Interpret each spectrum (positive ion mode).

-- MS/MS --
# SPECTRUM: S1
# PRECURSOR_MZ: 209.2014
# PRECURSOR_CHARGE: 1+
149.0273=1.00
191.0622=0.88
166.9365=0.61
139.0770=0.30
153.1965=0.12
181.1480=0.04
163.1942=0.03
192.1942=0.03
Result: Composition C13H25N2+; not identified further. A better scan would help confirm this. Much of the strong signal is not assigned to this ion. tR 24.6 min.

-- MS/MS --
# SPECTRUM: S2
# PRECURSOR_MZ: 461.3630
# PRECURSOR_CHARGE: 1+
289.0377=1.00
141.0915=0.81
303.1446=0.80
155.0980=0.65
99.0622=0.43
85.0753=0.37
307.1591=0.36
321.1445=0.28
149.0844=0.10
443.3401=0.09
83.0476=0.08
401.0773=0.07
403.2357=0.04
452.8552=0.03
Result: Composition C29H49O4+; not identified further. A better scan would help confirm this. Much of the strong signal is not assigned to this ion. tR 24.6 min.

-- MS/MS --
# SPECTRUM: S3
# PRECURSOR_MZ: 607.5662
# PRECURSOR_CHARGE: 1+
607.5673=1.00 precursor
95.0855=0.27 C7H11+
109.1013=0.19 C8H13+
97.1011=0.13 C7H13+
267.2688=0.13 C18H35O+
123.1171=0.12 C9H15+
495.2671=0.09
111.1169=0.08 C8H15+
137.1329=0.07 C10H17+
249.2583=0.04 C18H33+
151.1487=0.02 C11H19+
551.3294=0.02
439.2052=0.02
125.1329=0.02 C9H17+
165.1644=0.01 C12H21+
179.1793=0.01
193.1956=0.01
Result: Composition C39H75O4+; not identified further. Class: Glycerolipids. tR 25.0 min.

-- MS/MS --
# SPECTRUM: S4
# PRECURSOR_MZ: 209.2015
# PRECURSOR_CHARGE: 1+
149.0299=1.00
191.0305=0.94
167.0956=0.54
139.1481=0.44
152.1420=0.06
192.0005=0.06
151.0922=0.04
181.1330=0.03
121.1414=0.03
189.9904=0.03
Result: Composition C13H25N2+; not identified further. A better scan would help confirm this. Much of the strong signal is not assigned to this ion. tR 25.1 min.

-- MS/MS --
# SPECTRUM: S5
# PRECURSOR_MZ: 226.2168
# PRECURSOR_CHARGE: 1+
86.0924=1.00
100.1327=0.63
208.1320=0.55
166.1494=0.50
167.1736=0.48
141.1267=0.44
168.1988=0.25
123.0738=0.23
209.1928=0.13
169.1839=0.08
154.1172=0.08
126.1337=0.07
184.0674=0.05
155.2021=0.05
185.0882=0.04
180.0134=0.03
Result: Ion formula probably C14H28NO+. A better scan would help confirm this. Much of the strong signal is not assigned to this ion. tR 25.2 min.

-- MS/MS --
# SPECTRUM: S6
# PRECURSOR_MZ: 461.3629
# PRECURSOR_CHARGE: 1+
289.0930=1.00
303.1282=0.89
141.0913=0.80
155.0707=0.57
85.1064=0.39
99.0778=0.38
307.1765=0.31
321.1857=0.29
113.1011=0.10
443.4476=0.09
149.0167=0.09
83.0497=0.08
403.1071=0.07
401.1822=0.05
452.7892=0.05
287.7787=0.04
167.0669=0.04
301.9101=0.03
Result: Composition C29H49O4+; not identified further. A better scan would help confirm this. Much of the strong signal is not assigned to this ion. tR 25.3 min.

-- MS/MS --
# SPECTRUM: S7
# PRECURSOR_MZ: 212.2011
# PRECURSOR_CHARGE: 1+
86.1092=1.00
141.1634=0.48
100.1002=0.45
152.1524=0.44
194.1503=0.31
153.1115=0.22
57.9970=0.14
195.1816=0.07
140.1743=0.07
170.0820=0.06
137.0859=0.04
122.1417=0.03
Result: Ion formula probably C13H26NO+. A better scan would help confirm this. tR 25.5 min.

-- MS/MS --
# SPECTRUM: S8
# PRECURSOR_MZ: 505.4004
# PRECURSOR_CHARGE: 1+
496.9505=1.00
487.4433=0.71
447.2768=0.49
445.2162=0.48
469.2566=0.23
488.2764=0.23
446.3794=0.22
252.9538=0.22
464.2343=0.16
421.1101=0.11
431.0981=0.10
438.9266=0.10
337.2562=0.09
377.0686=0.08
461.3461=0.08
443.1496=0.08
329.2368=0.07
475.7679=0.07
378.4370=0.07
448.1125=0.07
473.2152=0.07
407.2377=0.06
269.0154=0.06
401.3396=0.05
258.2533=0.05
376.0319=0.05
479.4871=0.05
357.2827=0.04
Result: Ion formula probably C30H53N2O4+. A better scan would help confirm this. Much of the strong signal is not assigned to this ion. tR 25.6 min.

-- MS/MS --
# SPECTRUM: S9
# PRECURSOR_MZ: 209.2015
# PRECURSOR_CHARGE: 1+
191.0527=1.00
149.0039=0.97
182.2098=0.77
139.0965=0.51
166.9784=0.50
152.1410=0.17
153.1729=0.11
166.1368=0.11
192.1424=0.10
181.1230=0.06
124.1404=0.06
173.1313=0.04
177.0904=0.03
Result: Composition C13H25N2+; not identified further. A better scan would help confirm this. Much of the strong signal is not assigned to this ion. tR 25.6 min.

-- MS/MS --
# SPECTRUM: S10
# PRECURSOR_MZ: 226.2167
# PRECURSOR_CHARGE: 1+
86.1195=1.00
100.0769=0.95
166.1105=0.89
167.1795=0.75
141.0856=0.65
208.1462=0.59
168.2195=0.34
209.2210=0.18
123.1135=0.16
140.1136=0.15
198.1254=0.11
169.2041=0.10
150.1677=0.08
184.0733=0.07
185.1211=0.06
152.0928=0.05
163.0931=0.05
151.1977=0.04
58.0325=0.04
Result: Ion formula probably C14H28NO+. A better scan would help confirm this. Much of the strong signal is not assigned to this ion. tR 25.7 min.

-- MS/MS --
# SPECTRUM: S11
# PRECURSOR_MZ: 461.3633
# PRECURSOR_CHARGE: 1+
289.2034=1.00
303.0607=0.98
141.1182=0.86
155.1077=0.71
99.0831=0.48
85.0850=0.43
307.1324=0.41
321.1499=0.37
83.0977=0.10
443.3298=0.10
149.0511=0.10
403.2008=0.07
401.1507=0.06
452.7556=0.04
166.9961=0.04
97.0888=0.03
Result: Ion formula probably C29H49O4+. A better scan would help confirm this. Much of the strong signal is not assigned to this ion. tR 25.9 min.

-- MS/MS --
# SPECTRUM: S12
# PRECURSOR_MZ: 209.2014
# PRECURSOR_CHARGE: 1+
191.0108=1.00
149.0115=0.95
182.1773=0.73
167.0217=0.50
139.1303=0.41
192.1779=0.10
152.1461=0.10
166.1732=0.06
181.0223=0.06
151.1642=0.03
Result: Composition C13H25N2+; not identified further. A better scan would help confirm this. Much of the strong signal is not assigned to this ion. tR 26.2 min.

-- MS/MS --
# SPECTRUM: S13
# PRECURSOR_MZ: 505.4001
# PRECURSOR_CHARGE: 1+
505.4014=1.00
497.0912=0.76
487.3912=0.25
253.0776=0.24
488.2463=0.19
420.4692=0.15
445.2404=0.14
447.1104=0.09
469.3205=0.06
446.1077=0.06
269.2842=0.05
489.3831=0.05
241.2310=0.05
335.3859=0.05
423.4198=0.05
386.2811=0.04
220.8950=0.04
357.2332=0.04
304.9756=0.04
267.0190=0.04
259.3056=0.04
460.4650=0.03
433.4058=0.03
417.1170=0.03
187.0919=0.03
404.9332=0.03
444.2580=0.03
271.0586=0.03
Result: Ion formula probably C30H53N2O4+. A better scan would help confirm this. tR 26.3 min.

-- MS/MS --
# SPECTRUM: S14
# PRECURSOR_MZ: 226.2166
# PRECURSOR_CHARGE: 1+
86.0958=1.00 C5H12N+
100.0893=0.75
141.1157=0.68
167.1454=0.63
208.1899=0.62
166.0765=0.58
123.1599=0.28
209.2084=0.18
180.1907=0.05
185.0732=0.05
184.2113=0.04
136.1732=0.03
Result: Ion formula probably C14H28NO+. tR 26.3 min.

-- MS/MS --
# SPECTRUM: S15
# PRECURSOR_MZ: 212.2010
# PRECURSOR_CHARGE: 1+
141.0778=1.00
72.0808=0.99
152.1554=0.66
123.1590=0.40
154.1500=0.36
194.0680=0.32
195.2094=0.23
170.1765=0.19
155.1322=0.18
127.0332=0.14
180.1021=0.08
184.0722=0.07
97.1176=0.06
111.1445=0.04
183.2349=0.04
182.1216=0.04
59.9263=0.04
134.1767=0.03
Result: Ion formula probably C13H26NO+. Much of the strong signal is not assigned to this ion. tR 26.4 min.

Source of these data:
Mass spectrometer: LTQ Velos ETD
Run type: blank
Method: lipidomics LC-MS/MS positive mode
Title: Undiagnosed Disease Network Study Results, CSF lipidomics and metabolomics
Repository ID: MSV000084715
